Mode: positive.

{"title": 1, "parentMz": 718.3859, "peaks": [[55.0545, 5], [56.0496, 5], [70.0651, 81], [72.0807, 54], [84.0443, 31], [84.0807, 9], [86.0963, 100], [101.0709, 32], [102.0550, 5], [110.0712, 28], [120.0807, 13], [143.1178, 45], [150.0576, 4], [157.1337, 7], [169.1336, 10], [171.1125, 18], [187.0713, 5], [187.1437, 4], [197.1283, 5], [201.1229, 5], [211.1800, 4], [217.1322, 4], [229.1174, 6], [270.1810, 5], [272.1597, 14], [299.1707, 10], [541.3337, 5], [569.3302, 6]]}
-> By mass alone: 171.1125 C8H15N2O2+, 169.1336 C9H17N2O+, 157.1337 C8H17N2O+, 143.1178 C7H15N2O+, 120.0807 C8H10N+, 110.0712 C5H8N3+, 102.0550 C4H8NO2+, 101.0709 C4H9N2O+, 86.0963 C5H12N+, 84.0807 C5H10N+, 84.0443 C4H6NO+, 72.0807 C4H10N+, 70.0651 C4H8N+. Eluted at 269 s.

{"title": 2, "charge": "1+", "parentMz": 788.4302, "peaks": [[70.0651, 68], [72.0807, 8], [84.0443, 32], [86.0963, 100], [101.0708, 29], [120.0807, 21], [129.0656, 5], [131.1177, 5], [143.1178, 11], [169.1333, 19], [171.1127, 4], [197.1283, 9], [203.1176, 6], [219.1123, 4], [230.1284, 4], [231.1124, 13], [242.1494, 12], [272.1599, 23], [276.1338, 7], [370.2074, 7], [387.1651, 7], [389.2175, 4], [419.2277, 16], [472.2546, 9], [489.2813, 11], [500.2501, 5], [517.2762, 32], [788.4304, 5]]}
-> C37H58N9O10+; most likely C37H57N9O10 as [M+H]+. No structure assigned. Class: Polypeptides. Estimated probability 0.80. Eluted at 269 s.
Assigned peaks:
788.4304 = precursor
276.1338 = C14H18N3O3+
272.1599 = C12H22N3O4+
242.1494 = C11H20N3O3+
231.1124 = C13H15N2O2+
230.1284 = C13H16N3O+
219.1123 = C12H15N2O2+
203.1176 = C12H15N2O+
197.1283 = C10H17N2O2+
171.1127 = C8H15N2O2+
169.1333 = C9H17N2O+
143.1178 = C7H15N2O+
131.1177 = C6H15N2O+
129.0656 = C5H9N2O2+
120.0807 = C8H10N+
101.0708 = C4H9N2O+
86.0963 = C5H12N+
84.0443 = C4H6NO+
72.0807 = C4H10N+
70.0651 = C4H8N+

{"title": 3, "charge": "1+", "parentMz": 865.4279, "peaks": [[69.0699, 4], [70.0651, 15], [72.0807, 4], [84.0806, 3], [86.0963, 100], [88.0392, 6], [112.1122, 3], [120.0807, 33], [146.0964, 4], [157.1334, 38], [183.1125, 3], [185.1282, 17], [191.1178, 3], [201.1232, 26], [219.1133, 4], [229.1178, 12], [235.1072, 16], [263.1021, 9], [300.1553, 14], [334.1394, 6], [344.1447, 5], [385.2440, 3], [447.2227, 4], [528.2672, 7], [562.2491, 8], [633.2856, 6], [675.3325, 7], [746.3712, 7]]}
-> Ion formula probably C39H61N8O14+. Estimated probability 0.65. Eluted at 269 s.
Assigned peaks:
746.3712 = C35H52N7O11+ loss of C4H9NO3
344.1447 = C14H22N3O7+
334.1394 = C16H20N3O5+
263.1021 = C13H15N2O4+
235.1072 = C12H15N2O3+
229.1178 = C10H17N2O4+
219.1133 = C12H15N2O2+
201.1232 = C9H17N2O3+
185.1282 = C9H17N2O2+
157.1334 = C8H17N2O+
120.0807 = C8H10N+
88.0392 = C3H6NO2+
86.0963 = C5H12N+
72.0807 = C4H10N+
70.0651 = C4H8N+

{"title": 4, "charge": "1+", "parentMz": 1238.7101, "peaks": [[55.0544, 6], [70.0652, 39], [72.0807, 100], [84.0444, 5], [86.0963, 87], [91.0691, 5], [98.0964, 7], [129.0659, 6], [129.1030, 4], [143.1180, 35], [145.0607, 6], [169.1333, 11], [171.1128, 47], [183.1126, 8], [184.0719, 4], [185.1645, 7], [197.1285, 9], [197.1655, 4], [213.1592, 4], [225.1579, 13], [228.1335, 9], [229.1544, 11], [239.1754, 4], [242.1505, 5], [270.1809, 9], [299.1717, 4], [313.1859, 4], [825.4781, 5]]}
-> Ion formula probably C66H96N9O14+. This ion alone may not settle the call. Estimated probability 0.68. Eluted at 270 s.
Assigned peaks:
270.1809 = C13H24N3O3+
242.1505 = C11H20N3O3+
239.1754 = C13H23N2O2+
229.1544 = C11H21N2O3+
228.1335 = C10H18N3O3+
225.1579 = C10H19N5O+•
213.1592 = C11H21N2O2+
197.1285 = C10H17N2O2+
185.1645 = C10H21N2O+
184.0719 = C7H10N3O3+
183.1126 = C9H15N2O2+
171.1128 = C8H15N2O2+
169.1333 = C9H17N2O+
145.0607 = C5H9N2O3+
143.1180 = C7H15N2O+
129.1030 = C6H13N2O+
129.0659 = C5H9N2O2+
98.0964 = C6H12N+
86.0963 = C5H12N+
84.0444 = C4H6NO+
72.0807 = C4H10N+
70.0652 = C4H8N+
55.0544 = C4H7+

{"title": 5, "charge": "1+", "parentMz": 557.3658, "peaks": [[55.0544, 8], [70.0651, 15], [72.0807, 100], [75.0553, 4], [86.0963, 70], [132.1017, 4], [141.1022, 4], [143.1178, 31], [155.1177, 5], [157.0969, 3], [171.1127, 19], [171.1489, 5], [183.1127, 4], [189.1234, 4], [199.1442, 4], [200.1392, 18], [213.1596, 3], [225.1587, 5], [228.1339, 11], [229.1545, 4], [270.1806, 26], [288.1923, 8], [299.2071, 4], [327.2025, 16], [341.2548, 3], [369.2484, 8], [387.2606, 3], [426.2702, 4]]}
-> Candidate ion formulas, none certain: C26H49N6O7+, score 0.14. By mass alone: 171.1489 C9H19N2O+, 171.1127 C8H15N2O2+, 143.1178 C7H15N2O+, 86.0963 C5H12N+, 72.0807 C4H10N+, 70.0651 C4H8N+, 55.0544 C4H7+. Eluted at 271 s.

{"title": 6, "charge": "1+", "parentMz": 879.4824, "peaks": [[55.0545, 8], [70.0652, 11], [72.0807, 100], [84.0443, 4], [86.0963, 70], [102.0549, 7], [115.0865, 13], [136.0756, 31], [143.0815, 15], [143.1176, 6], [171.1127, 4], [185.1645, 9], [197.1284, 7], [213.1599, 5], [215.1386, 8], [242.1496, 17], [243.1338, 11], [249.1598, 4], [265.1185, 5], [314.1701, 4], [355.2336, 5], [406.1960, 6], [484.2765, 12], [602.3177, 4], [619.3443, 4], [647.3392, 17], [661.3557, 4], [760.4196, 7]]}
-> Ion formula probably C41H67N8O13+. Estimated probability 0.59. Eluted at 271 s.
Assigned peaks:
484.2765 = C22H38N5O7+
406.1960 = C20H28N3O6+
314.1701 = C14H24N3O5+
243.1338 = C11H19N2O4+
242.1496 = C11H20N3O3+
215.1386 = C10H19N2O3+
213.1599 = C11H21N2O2+
197.1284 = C10H17N2O2+
185.1645 = C10H21N2O+
143.1176 = C7H15N2O+
143.0815 = C6H11N2O2+
136.0756 = C8H10NO+
115.0865 = C5H11N2O+
102.0549 = C4H8NO2+
86.0963 = C5H12N+
84.0443 = C4H6NO+
72.0807 = C4H10N+
70.0652 = C4H8N+
55.0545 = C4H7+

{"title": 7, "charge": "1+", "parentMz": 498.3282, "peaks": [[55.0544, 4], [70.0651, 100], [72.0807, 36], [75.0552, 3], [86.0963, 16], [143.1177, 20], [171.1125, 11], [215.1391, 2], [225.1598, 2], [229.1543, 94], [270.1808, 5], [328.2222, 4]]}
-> [M+H]+ of C24H43N5O6; a weak lead is CCC(C)C(N)C(=O)NC(C(=O)N1CCCC1C(=O)NC(C(=O)NC(C)C(=O)O)C(C)C)C(C)C or something close to it. Estimated probability 0.51. Eluted at 271 s.
Assigned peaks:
328.2222 = C16H30N3O4+ loss of C8H14N2O2
270.1808 = C13H24N3O3+
229.1543 = C11H21N2O3+
171.1125 = C8H15N2O2+
143.1177 = C7H15N2O+
86.0963 = C5H12N+
72.0807 = C4H10N+
70.0651 = C4H8N+

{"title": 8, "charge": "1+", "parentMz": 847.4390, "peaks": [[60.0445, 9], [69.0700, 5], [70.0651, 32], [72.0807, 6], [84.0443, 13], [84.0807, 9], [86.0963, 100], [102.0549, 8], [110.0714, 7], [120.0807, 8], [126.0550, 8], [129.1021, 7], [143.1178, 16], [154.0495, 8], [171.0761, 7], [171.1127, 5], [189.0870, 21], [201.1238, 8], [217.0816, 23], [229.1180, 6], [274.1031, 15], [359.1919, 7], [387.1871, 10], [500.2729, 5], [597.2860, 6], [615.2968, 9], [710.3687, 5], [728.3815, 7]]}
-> By mass alone: 171.1127 C8H15N2O2+, 171.0761 C7H11N2O3+, 154.0495 C7H8NO3+, 143.1178 C7H15N2O+, 129.1021 C6H13N2O+, 126.0550 C6H8NO2+, 120.0807 C8H10N+, 110.0714 C5H8N3+, 102.0549 C4H8NO2+, 86.0963 C5H12N+, 84.0807 C5H10N+, 84.0443 C4H6NO+, 72.0807 C4H10N+, 70.0651 C4H8N+, 69.0700 C5H9+, 60.0445 C2H6NO+. Eluted at 272 s.

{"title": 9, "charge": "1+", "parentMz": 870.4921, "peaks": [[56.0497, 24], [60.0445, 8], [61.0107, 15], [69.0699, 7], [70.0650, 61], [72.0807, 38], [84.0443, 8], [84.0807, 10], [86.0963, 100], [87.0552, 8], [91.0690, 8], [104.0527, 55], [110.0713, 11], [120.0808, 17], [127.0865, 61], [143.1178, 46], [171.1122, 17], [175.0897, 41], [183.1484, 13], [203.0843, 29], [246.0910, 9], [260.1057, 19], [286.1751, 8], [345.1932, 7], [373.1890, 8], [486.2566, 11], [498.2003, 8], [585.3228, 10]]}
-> By mass alone: 171.1122 C8H15N2O2+, 143.1178 C7H15N2O+, 127.0865 C6H11N2O+, 120.0808 C8H10N+, 110.0713 C5H8N3+, 87.0552 C3H7N2O+, 86.0963 C5H12N+, 84.0807 C5H10N+, 84.0443 C4H6NO+, 72.0807 C4H10N+, 70.0650 C4H8N+, 69.0699 C5H9+, 60.0445 C2H6NO+, 56.0497 C3H6N+. Eluted at 273 s.

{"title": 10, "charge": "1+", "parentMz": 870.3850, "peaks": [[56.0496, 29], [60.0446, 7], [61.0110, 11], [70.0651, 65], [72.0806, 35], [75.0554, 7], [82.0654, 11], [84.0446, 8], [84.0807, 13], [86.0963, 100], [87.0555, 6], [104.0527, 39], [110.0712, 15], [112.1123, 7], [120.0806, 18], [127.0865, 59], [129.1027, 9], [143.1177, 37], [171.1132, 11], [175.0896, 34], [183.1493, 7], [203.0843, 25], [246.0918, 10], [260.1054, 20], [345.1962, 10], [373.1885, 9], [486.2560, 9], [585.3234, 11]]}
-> By mass alone: 171.1132 C8H15N2O2+, 143.1177 C7H15N2O+, 129.1027 C6H13N2O+, 127.0865 C6H11N2O+, 120.0806 C8H10N+, 112.1123 C7H14N+, 110.0712 C5H8N3+, 87.0555 C3H7N2O+, 86.0963 C5H12N+, 84.0807 C5H10N+, 84.0446 C4H6NO+, 82.0654 C5H8N+, 75.0554 C2H7N2O+, 72.0806 C4H10N+, 70.0651 C4H8N+, 60.0446 C2H6NO+, 56.0496 C3H6N+. Eluted at 274 s.

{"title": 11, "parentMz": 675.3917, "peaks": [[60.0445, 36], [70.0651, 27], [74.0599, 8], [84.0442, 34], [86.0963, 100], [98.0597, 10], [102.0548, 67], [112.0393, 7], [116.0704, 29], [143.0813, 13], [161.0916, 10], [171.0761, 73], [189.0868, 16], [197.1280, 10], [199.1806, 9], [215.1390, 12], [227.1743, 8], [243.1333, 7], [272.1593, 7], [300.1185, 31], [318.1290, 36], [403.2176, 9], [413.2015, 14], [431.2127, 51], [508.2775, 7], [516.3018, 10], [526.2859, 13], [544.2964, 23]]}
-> C30H55N6O11+; most likely C30H54N6O11 as [M+H]+. No structure assigned. Class: Carboxylic acids and derivatives. Estimated probability 0.89. Eluted at 275 s.
Assigned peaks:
544.2964 = C24H42N5O9+ loss of C6H13NO2
526.2859 = C24H40N5O8+ loss of C6H15NO3
516.3018 = C23H42N5O8+ loss of C7H13NO3
431.2127 = C18H31N4O8+
318.1290 = C12H20N3O7+
300.1185 = C12H18N3O6+
272.1593 = C12H22N3O4+
243.1333 = C11H19N2O4+
227.1743 = C12H23N2O2+
215.1390 = C10H19N2O3+
199.1806 = C11H23N2O+
197.1280 = C10H17N2O2+
189.0868 = C7H13N2O4+
171.0761 = C7H11N2O3+
161.0916 = C6H13N2O3+
143.0813 = C6H11N2O2+
116.0704 = C5H10NO2+
112.0393 = C5H6NO2+
102.0548 = C4H8NO2+
98.0597 = C5H8NO+
86.0963 = C5H12N+
84.0442 = C4H6NO+
74.0599 = C3H8NO+
70.0651 = C4H8N+
60.0445 = C2H6NO+

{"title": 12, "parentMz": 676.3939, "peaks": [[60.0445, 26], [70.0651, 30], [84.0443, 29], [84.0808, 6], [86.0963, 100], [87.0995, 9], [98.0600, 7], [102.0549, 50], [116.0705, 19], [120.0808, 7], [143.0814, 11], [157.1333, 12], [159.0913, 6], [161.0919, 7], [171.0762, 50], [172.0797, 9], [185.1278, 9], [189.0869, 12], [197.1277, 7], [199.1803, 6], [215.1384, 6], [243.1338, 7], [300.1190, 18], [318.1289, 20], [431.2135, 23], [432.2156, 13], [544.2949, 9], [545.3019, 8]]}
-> C30H55N6O11+; most likely C30H54N6O11 as [M+H]+. No structure assigned. What was isolated is the M+1 isotope of that ion. Estimated probability 0.82. Eluted at 276 s.

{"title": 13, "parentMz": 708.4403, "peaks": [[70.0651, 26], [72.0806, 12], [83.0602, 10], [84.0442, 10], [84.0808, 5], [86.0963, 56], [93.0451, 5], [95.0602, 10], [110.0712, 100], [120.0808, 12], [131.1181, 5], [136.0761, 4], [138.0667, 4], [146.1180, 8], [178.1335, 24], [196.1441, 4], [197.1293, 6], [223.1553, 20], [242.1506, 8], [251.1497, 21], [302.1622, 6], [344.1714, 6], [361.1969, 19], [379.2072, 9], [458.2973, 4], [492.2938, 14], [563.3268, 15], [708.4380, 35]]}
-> By mass alone: 146.1180 C7H16NO2+, 120.0808 C8H10N+, 110.0712 C5H8N3+, 95.0602 C5H7N2+, 93.0451 C5H5N2+, 86.0963 C5H12N+, 84.0442 C4H6NO+, 83.0602 C4H7N2+, 72.0806 C4H10N+, 70.0651 C4H8N+. Eluted at 276 s.

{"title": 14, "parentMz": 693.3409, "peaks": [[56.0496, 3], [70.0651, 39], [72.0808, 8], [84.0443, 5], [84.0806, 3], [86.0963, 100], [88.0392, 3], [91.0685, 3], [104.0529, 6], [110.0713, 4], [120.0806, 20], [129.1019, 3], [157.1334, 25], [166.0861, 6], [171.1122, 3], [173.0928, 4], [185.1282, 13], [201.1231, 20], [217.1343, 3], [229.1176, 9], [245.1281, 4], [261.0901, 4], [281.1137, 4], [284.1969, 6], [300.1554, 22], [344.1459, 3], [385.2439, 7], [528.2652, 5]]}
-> Candidate ion formulas, none certain: C35H53N2O10S+, score 0.27. By mass alone: 157.1334 C8H17N2O+, 120.0806 C8H10N+, 86.0963 C5H12N+, 72.0808 C4H10N+, 70.0651 C4H8N+. Eluted at 277 s.

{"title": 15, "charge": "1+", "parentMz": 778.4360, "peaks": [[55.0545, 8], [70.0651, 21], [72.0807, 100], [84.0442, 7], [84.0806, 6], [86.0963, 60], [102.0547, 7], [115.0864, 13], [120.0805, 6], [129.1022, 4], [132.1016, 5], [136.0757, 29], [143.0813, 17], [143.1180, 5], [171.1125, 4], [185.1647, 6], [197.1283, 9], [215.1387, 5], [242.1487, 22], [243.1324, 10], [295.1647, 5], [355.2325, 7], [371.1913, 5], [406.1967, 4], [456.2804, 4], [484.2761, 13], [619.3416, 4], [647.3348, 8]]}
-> Ion formula probably C37H60N7O11+. Estimated probability 0.60. Eluted at 277 s.
Assigned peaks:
295.1647 = C15H23N2O4+
242.1487 = C11H20N3O3+
215.1387 = C10H19N2O3+
197.1283 = C10H17N2O2+
185.1647 = C10H21N2O+
143.1180 = C7H15N2O+
143.0813 = C6H11N2O2+
136.0757 = C8H10NO+
132.1016 = C6H14NO2+
120.0805 = C8H10N+
115.0864 = C5H11N2O+
102.0547 = C4H8NO2+
86.0963 = C5H12N+
84.0806 = C5H10N+
84.0442 = C4H6NO+
72.0807 = C4H10N+
70.0651 = C4H8N+
55.0545 = C4H7+

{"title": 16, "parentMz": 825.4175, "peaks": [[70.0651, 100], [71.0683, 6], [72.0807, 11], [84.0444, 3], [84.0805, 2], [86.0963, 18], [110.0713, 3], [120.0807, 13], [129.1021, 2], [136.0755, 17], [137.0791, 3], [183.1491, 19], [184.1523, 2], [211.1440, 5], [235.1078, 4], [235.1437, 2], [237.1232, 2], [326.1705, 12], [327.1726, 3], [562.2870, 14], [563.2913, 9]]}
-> By mass alone: 136.0755 C8H10NO+, 120.0807 C8H10N+, 86.0963 C5H12N+, 72.0807 C4H10N+, 70.0651 C4H8N+. Eluted at 278 s.

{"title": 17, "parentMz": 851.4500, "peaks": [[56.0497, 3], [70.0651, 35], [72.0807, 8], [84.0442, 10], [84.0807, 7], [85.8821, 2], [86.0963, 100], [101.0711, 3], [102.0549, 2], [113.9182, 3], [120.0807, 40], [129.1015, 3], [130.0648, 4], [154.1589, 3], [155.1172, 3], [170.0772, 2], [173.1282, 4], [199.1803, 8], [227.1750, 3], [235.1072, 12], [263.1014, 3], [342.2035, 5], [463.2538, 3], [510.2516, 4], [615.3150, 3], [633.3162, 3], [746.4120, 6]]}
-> By mass alone: 120.0807 C8H10N+, 86.0963 C5H12N+, 84.0807 C5H10N+, 84.0442 C4H6NO+, 72.0807 C4H10N+, 70.0651 C4H8N+. Eluted at 279 s.

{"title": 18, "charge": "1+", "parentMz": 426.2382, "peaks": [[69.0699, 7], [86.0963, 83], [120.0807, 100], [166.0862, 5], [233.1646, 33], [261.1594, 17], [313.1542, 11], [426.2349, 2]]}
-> [M+H]+ of C24H31N3O4; a weak lead is Leu-Phe-Phe, CC(C)CC(N)C(=O)NC(Cc1ccccc1)C(=O)NC(Cc1ccccc1)C(=O)O or something close to it. Class: Polypeptides. Estimated probability 0.53. Eluted at 279 s.
Candidates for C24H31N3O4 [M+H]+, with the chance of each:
Phe-Leu-Phe, CC(C)CC(NC(=O)C(N)Cc1ccccc1)C(=O)NC(Cc1ccccc1)C(=O)O (25%)
Leu-Phe-Phe, CC(C)CC(N)C(=O)NC(Cc1ccccc1)C(=O)NC(Cc1ccccc1)C(=O)O (14%)
Phe-Phe-Leu, CC(C)CC(NC(=O)C(Cc1ccccc1)NC(=O)C(N)Cc1ccccc1)C(=O)O (4%)
Phe-Ile-Phe, CCC(C)C(NC(=O)C(N)Cc1ccccc1)C(=O)NC(Cc1ccccc1)C(=O)O (3%)
none of these (54%)
Assigned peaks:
426.2349 = precursor
313.1542 = C18H21N2O3+ loss of C6H11NO
261.1594 = C15H21N2O2+ loss of C9H11NO2
233.1646 = C14H21N2O+ loss of C10H11NO3
166.0862 = C9H12NO2+
120.0807 = C8H10N+
86.0963 = C5H12N+
69.0699 = C5H9+

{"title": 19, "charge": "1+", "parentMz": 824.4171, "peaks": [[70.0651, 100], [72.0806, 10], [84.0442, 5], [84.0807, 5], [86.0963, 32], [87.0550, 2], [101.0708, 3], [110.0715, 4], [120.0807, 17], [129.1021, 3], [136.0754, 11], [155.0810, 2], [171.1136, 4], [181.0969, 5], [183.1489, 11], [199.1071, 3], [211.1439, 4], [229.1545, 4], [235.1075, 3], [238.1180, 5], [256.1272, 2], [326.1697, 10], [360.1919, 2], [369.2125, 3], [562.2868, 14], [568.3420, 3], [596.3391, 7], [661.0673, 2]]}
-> By mass alone: 136.0754 C8H10NO+, 120.0807 C8H10N+, 86.0963 C5H12N+, 72.0806 C4H10N+, 70.0651 C4H8N+. Eluted at 280 s.

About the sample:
Species: Mus musculus
MS platform: Q Exactive
Extract: 70% methanol
Genotype: wild type
Material: duodenum
Study: BAAT knockout mouse metabolome
Keywords: Mouse, bile acid, BAAT
